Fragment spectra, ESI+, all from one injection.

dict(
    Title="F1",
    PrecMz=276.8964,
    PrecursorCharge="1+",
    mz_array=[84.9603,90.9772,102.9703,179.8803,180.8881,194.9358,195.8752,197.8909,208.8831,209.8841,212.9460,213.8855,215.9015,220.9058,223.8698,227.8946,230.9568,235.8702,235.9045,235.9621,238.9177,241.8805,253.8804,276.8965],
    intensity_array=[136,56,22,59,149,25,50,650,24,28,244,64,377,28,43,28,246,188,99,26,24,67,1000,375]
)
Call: Reads as inorganic or metal-containing ion. Estimated probability 0.80. RT = 801 s

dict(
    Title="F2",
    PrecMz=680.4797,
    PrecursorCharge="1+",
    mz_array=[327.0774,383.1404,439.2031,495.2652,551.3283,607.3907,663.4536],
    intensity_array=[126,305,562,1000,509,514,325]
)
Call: Ion formula C42H67NO4P+; adduct and structure open. RT = 765 s

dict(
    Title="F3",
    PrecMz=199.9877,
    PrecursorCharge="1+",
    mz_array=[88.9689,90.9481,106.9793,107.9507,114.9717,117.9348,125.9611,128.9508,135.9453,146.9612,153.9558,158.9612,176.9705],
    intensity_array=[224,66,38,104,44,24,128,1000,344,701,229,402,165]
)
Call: Reads as inorganic or metal-containing ion. Estimated probability 0.80. RT = 852 s

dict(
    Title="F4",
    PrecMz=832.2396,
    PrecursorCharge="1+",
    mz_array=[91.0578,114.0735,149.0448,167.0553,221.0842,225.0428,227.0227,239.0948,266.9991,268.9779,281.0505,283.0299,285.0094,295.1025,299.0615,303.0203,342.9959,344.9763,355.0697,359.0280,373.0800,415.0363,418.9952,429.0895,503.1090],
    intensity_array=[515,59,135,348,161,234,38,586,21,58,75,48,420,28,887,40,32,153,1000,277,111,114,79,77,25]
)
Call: Reads as siloxane background ion. Estimated probability 0.95. RT = 773 s

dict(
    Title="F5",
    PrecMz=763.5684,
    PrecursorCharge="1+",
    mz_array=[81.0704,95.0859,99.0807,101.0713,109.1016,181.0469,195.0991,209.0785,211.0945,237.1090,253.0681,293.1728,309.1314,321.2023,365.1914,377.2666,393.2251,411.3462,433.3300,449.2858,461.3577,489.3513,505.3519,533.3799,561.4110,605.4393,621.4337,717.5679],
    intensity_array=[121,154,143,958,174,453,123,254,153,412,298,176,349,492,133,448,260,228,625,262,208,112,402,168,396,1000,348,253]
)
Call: No confident formula. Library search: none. RT = 762 s

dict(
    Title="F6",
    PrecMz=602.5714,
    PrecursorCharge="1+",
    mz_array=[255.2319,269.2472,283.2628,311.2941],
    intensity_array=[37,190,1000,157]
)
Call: Ion formula probably C36H76NO5+. RT = 774 s

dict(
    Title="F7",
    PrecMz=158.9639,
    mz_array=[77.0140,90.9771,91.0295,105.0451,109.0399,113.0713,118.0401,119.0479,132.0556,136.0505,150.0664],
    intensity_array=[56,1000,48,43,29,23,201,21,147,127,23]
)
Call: No confident formula. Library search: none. RT = 764 s

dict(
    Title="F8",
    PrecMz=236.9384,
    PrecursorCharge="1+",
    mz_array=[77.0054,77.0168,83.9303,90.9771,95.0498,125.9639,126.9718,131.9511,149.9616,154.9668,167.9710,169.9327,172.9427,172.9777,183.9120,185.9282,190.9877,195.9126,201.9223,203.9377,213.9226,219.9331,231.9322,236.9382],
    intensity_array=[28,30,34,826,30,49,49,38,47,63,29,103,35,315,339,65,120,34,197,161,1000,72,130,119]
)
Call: Reads as inorganic or metal-containing ion. Estimated probability 0.80. RT = 806 s

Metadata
Instrument: Q Exactive
Method: Q Exactive, positive mode, top5 DDA
Run type: standard
Dataset: Pseudonitzschia Cell Extracts 191228
